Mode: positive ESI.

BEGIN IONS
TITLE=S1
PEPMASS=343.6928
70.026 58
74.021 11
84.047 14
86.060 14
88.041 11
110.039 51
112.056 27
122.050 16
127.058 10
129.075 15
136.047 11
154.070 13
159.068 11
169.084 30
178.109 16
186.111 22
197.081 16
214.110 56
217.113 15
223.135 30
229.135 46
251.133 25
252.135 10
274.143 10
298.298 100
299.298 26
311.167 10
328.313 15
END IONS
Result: Fragments with one fitting formula: 86.060 C4H8NO+. Eluted at 5.2 min.

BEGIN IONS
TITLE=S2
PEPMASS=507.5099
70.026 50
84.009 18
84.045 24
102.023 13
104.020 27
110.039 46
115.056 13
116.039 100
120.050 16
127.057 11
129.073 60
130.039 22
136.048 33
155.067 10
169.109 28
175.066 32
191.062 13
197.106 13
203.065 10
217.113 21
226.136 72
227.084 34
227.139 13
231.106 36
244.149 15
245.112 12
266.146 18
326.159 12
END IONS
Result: Fragments with one fitting formula: 130.039 C7H4N3+, 84.045 C4H6NO+, 84.009 C3H2NO2+. Eluted at 9.7 min.

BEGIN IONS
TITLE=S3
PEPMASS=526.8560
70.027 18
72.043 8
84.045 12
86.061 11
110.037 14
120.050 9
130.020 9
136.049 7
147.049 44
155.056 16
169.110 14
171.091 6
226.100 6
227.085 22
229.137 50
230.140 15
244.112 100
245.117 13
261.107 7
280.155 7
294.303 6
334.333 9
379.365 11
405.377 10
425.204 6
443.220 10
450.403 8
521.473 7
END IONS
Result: Fragments with one fitting formula: 171.091 C11H11N2+, 84.045 C4H6NO+. Eluted at 5.2 min.

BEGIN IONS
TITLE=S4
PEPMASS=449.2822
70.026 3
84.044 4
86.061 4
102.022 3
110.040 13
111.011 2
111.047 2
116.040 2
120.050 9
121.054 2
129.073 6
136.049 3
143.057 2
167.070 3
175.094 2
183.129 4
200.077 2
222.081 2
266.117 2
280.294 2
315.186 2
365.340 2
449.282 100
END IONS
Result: Fragments with one fitting formula: 86.061 C4H8NO+, 84.044 C4H6NO+. Eluted at 5.1 min.

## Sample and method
Species: Paenibacillus
MS platform: impact HD
Study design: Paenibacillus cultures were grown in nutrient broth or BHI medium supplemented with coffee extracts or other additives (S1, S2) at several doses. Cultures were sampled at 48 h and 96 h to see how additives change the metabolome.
Material: bacterial culture extract
Time: 48 h
Medium: BHI
Title: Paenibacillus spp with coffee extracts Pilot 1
